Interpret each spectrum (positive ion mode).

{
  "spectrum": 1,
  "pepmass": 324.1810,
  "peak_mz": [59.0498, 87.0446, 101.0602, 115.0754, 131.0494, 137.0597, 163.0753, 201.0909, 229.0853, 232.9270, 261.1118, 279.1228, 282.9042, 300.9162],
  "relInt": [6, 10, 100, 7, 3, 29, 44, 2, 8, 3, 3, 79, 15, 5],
  "label": ["C3H7O+", "C4H7O2+", "C5H9O2+", "C6H11O2+", "", "C8H9O2+", "C10H11O2+", "", "C14H13O3+", "", "", "C15H19O5+", "", ""]
}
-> Best ion formula, uncertain: C17H26NO5+. Eluted at 15.3 min.

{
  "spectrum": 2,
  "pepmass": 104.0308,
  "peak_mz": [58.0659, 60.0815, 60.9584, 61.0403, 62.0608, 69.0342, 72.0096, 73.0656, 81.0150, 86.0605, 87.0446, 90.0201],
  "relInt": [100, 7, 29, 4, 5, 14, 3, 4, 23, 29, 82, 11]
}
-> No confident match or formula. Eluted at 15.2 min.

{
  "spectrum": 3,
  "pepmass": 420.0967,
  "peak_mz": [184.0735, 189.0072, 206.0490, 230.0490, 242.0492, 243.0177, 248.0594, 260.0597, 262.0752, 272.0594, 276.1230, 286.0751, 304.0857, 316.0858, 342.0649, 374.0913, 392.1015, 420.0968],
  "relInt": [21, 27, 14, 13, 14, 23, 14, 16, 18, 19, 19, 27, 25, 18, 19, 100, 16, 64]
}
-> Neutral losses: CO to 392.1015, CH2O2 to 374.0913. Eluted at 15.7 min.

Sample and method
Source: Piper methysticum
MS platform: Q Exactive
Material: leaf
Strain: Issa
Data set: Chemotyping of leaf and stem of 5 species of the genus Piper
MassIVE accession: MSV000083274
